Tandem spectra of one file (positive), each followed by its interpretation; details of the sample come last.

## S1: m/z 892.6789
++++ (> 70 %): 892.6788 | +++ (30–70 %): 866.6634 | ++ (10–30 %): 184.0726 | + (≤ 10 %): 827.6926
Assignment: Probably PC 44:5, C52H94NO8P, as [M+H]+. Observed at 8.2 min.
Peak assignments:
  184.0726 C5H15NO4P+
  866.6634 C50H93NO8P+ (C2H2 lost)
  892.6788 C52H95NO8P+ precursor

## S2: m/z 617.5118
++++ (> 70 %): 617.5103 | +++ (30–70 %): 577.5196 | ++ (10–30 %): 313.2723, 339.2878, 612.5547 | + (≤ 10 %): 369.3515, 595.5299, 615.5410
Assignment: Best ion formula, uncertain: C37H70NaO5+. This spectrum alone may not be enough to confirm it. Observed at 8.1 min.
Peak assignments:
  313.2723 C19H37O3+
  617.5103 C37H70NaO5+ precursor

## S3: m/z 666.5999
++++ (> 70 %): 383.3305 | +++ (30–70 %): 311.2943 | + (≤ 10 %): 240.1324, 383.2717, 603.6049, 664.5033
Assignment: Composition C41H80NO5+; not identified further. A better scan would help confirm this. Observed at 8.1 min.

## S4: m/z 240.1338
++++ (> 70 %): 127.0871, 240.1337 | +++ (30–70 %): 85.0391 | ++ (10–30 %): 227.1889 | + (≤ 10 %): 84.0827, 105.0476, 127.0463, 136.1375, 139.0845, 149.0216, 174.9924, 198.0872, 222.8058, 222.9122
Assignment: Low-mass fragments fit 85.0391 C3H5N2O+. Formula candidates: C11H18N3O3+ 0.12. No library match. Observed at 8.1 min.

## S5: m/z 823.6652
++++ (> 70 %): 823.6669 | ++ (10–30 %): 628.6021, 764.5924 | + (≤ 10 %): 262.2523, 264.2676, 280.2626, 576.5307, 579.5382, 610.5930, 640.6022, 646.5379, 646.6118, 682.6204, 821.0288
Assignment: Likely formula C46H93N2O6P ([M+Na]+, ion C46H93N2NaO6P+). A better scan would help confirm this. Observed at 8.2 min.
Peak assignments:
  610.5930 C40H77NNaO+
  764.5924 C43H84NNaO6P+ (C3H9N lost)
  823.6669 C46H93N2NaO6P+ precursor

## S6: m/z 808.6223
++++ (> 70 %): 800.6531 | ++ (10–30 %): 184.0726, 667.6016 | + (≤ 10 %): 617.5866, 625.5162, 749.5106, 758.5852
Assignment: Best ion formula, uncertain: C47H87NO7P+. A better scan would help confirm this. Observed at 8.1 min.

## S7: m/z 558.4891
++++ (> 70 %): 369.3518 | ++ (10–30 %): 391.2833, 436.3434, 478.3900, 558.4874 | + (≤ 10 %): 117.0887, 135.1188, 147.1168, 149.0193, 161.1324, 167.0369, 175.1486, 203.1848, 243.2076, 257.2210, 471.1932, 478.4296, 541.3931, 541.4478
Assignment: Best ion formula, uncertain: C36H64NO3+. Class: Steroids and steroid derivatives. Observed at 8.1 min.
Peak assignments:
  147.1168 C11H15+
  161.1324 C12H17+
  175.1486 C13H19+
  369.3518 C27H45+ (C9H19NO3 lost)
  558.4874 C36H64NO3+ precursor

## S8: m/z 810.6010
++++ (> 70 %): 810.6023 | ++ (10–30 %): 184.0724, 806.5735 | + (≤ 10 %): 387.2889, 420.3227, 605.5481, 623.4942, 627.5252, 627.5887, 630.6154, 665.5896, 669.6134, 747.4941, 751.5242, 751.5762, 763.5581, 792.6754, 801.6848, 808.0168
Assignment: Composition C46H85NO8P+; not identified further. Class: Glycerophospholipids. Observed at 8.1 min.
Peak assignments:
  184.0724 C5H15NO4P+
  387.2889 C25H39O3+
  627.5887 C39H79O5+ (C7H6NO3P lost)
  630.6154 C42H80NO2+ (C4H5O6P lost)
  665.5896 C45H77O3+ (CH8NO5P lost)
  751.5242 C43H76O8P+ (C3H9N lost)
  763.5581 C45H80O7P+ (CH5NO lost)
  810.6023 C46H85NO8P+ precursor

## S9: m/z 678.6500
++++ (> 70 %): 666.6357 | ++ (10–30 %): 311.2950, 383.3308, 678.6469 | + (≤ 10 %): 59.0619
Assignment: Likely inorganic or metal-containing ion. A better scan would help confirm this. Observed at 8.1 min.

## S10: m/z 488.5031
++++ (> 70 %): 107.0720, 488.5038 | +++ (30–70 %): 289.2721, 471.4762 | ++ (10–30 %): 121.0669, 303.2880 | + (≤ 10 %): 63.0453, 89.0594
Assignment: Likely formula C30H62O3 ([M+NH4]+, ion C30H66NO3+). Class: Organooxygen compounds. Observed at 8.2 min.
Peak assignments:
  289.2721 C17H37O3+ (C13H29N lost)
  303.2880 C18H39O3+ (C12H27N lost)
  471.4762 C30H63O3+ (NH3 lost)
  488.5038 C30H66NO3+ precursor
Ranked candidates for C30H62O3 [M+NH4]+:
  1-[2-(2-tridecoxyethoxy)ethoxy]tridecane, CCCCCCCCCCCCCOCCOCCOCCCCCCCCCCCCC: 0.22
  1-[2-(2-dodecoxyethoxy)ethoxy]tetradecane, CCCCCCCCCCCCCCOCCOCCOCCCCCCCCCCCC: 0.09
  CCCCCCCCCCCCCCCCCCCCCCCCCCOCCOCCO (in silico): 0.04
  not listed: 0.65

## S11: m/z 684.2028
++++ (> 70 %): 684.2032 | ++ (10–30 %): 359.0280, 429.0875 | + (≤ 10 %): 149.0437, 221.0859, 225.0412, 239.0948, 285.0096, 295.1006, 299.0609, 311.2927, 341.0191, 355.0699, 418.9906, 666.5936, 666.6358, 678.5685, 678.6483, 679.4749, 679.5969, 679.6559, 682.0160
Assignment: Likely siloxane background ion. Observed at 8.1 min.

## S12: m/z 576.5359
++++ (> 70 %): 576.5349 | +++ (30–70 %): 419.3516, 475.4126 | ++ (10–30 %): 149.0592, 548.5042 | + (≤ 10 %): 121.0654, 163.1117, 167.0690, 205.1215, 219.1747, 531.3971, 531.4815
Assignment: Best ion formula, uncertain: C37H70NO3+. Observed at 8.2 min.
Peak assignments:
  149.0592 C9H9O2+
  163.1117 C11H15O+
  167.0690 C9H11O3+
  205.1215 C13H17O2+
  219.1747 C15H23O+
  419.3516 C27H47O3+ (C10H23N lost)
  475.4126 C31H55O3+ (C6H15N lost)
  548.5042 C35H66NO3+ (C2H4 lost)
  576.5349 C37H70NO3+ precursor

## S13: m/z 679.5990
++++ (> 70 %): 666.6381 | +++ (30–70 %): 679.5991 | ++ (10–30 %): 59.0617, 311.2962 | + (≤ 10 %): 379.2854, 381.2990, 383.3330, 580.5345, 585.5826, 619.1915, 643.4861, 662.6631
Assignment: Likely inorganic or metal-containing ion. A better scan would help confirm this. Observed at 8.1 min.

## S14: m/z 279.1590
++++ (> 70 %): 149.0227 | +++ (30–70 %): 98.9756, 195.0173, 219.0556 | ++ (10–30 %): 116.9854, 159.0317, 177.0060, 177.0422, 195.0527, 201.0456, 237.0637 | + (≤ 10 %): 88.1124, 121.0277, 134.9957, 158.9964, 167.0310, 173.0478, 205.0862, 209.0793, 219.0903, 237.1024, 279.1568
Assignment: Likely formula C16H22O4 ([M+H]+, ion C16H23O4+). Some main peaks are unassigned, so the spectrum may be mixed. Observed at 8.0 min.

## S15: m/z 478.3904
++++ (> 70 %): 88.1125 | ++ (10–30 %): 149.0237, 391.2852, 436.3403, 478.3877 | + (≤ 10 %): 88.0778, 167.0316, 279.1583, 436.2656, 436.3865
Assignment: Best ion formula, uncertain: C29H52NO4+. Observed at 8.0 min.
Peak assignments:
  88.1125 C5H14N+
  149.0237 C8H5O3+
  391.2852 C24H39O4+ (C5H13N lost)
  436.3403 C26H46NO4+ (C3H6 lost)
  478.3877 C29H52NO4+ precursor

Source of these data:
Organism or sample type: Mus musculus
Study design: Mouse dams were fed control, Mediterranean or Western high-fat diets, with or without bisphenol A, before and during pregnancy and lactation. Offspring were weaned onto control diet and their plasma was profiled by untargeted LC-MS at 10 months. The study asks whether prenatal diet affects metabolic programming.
Material: plasma
Treatment: maternal Mediterranean diet plus BPA
Time: 10 months
Data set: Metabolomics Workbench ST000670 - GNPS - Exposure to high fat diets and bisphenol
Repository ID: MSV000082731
